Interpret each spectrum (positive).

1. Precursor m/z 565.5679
565.566 100 C36H73N2O2+ precursor
282.278 49 C18H36NO+
310.311 35 C20H40NO+
327.338 15 C20H43N2O+
299.307 15 C18H39N2O+
281.293 13 C18H37N2+
311.318 12
309.326 11 C20H41N2+
283.278 4
300.307 4
328.333 3
299.272 3 C22H35+
386.194 2
300.699 2
-> Likely N-[2-(hexadecanoylamino)ethyl]octadecanamide, CCCCCCCCCCCCCCCCCC(=O)NCCNC(=O)CCCCCCCCCCCCCCC or a close isomer (C36H72N2O2, [M+H]+). (p = 0.72). Elutes at 13.2 min.
Structure candidates for C36H72N2O2 [M+H]+, most likely first: N-[2-(hexadecanoylamino)ethyl]octadecanamide, CCCCCCCCCCCCCCCCCC(=O)NCCNC(=O)CCCCCCCCCCCCCCC, p=0.72; other, p=0.28

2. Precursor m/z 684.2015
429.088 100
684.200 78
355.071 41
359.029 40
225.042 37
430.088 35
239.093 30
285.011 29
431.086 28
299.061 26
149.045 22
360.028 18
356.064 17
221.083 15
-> Likely siloxane background ion. A better scan would help confirm this. (p = 0.93). Elutes at 13.6 min.

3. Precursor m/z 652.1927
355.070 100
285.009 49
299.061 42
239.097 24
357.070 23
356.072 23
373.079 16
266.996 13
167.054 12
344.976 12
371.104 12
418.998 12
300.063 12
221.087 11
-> Likely siloxane background ion. (p = 0.95). Elutes at 14.3 min.

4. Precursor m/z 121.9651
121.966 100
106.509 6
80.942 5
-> Likely inorganic or metal-containing ion. A better scan would help confirm this. (p = 0.56). Elutes at 14.0 min.

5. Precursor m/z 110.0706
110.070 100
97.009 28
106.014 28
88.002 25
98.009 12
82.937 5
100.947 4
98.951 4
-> Ion formula C5H8N3+; adduct and structure open. A better scan would help confirm this. Elutes at 14.6 min.

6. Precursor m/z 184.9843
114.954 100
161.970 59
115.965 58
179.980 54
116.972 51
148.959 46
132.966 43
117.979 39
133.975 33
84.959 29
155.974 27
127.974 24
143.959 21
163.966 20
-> Likely inorganic or metal-containing ion. A better scan would help confirm this. (p = 0.78). Elutes at 14.7 min.

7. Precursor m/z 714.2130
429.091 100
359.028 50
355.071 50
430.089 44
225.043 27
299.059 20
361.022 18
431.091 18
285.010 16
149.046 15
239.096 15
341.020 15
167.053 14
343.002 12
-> Likely siloxane background ion. A better scan would help confirm this. (p = 0.93). Elutes at 13.3 min.

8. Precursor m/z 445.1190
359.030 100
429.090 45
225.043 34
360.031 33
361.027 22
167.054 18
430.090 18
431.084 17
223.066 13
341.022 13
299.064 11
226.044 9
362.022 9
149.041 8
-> Likely siloxane background ion. A better scan would help confirm this. (p = 0.93). Elutes at 13.8 min.

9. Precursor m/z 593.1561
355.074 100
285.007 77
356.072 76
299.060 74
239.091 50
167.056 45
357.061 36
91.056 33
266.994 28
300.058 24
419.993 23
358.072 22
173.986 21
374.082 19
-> Likely siloxane background ion. (p = 0.95). Elutes at 14.3 min.

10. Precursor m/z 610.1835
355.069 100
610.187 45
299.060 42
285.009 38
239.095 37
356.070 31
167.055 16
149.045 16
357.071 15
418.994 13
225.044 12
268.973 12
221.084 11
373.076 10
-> Likely siloxane background ion. A better scan would help confirm this. (p = 0.93). Elutes at 14.3 min.

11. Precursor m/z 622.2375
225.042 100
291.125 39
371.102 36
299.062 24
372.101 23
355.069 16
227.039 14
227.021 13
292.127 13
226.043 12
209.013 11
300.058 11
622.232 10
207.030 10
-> Likely siloxane background ion. (p = 0.95). Elutes at 12.9 min.

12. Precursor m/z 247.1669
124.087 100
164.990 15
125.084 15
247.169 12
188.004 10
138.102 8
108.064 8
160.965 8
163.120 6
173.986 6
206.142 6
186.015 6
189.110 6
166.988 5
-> Ion formula probably C16H23O2+. A better scan would help confirm this. (p = 0.78). Elutes at 14.6 min.

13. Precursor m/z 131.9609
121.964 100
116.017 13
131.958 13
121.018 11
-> Likely inorganic or metal-containing ion. A better scan would help confirm this. (p = 0.58). Elutes at 13.0 min.

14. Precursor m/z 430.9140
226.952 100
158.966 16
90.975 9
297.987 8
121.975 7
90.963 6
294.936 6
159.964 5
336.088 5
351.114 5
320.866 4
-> Likely inorganic or metal-containing ion. (p = 0.80). Elutes at 14.6 min.

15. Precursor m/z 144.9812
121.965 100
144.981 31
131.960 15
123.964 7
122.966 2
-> Likely inorganic or metal-containing ion. (p = 0.80). Elutes at 13.0 min.

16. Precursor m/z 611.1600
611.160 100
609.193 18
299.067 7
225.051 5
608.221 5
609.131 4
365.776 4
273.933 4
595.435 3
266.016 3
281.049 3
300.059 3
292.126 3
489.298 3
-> Ion formula probably C27H31O16+. A better scan would help confirm this. Elutes at 12.9 min.

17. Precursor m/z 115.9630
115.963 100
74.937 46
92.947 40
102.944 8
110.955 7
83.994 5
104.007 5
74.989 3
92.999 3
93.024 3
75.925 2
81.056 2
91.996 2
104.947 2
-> Likely inorganic or metal-containing ion. A better scan would help confirm this. (p = 0.78). Elutes at 14.7 min.

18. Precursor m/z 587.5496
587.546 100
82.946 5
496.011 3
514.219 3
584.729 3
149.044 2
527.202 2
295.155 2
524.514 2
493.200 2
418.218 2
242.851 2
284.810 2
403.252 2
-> Ion formula C36H72N2NaO2+; adduct and structure open. This ion alone may not settle the call. Elutes at 13.2 min.

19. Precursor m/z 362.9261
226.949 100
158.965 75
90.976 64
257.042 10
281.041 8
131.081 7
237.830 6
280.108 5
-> Likely inorganic or metal-containing ion. (p = 0.80). Elutes at 14.6 min.

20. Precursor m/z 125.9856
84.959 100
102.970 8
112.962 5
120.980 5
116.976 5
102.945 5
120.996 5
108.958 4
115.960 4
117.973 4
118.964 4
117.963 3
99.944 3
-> Likely inorganic or metal-containing ion. (p = 0.80). Elutes at 14.8 min.

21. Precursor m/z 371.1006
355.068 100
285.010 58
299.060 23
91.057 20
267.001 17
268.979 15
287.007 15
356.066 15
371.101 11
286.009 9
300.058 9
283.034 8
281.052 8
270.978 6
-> Likely siloxane background ion. (p = 0.95). Elutes at 13.8 min.

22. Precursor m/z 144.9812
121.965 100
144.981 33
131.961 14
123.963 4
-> Likely inorganic or metal-containing ion. (p = 0.80). Elutes at 14.6 min.

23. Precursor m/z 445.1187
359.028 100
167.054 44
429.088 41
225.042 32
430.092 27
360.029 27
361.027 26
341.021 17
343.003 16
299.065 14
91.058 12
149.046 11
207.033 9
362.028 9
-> Likely siloxane background ion. (p = 0.95). Elutes at 12.7 min.

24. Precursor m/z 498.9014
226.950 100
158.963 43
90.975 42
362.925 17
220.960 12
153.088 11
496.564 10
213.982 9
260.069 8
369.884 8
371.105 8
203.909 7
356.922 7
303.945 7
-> Likely inorganic or metal-containing ion. (p = 0.80). Elutes at 14.6 min.

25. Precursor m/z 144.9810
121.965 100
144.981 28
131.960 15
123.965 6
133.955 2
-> Likely inorganic or metal-containing ion. (p = 0.80). Elutes at 13.7 min.

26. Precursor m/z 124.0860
124.086 100 C6H10N3+ precursor
83.059 2 C4H7N2+ (loss of C2H3N)
95.093 1
82.041 1 C3H4N3+ (loss of C3H6)
107.063 1
100.946 1
-> Ion formula probably C6H10N3+. (p = 0.54). Elutes at 13.6 min.

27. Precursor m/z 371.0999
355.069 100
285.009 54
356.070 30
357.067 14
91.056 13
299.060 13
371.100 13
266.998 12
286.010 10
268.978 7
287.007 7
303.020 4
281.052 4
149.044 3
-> Likely siloxane background ion. (p = 0.95). Elutes at 13.1 min.

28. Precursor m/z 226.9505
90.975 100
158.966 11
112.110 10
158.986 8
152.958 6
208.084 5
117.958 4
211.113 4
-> Probably not a sample metabolite as such: salt cluster ion, C3HO4F3Na3+. A better scan would help confirm this. (p = 0.95). Elutes at 14.5 min.

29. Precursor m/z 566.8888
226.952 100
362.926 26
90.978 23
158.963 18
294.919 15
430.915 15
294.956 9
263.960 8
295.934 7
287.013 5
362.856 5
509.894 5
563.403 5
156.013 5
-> Likely inorganic or metal-containing ion. (p = 0.80). Elutes at 14.6 min.

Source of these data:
Organism or sample type: Citrus sinensis
Instrument: maXis 4G
Extract: ethanol
Strain: Valencia orange
Material: leaf
Title: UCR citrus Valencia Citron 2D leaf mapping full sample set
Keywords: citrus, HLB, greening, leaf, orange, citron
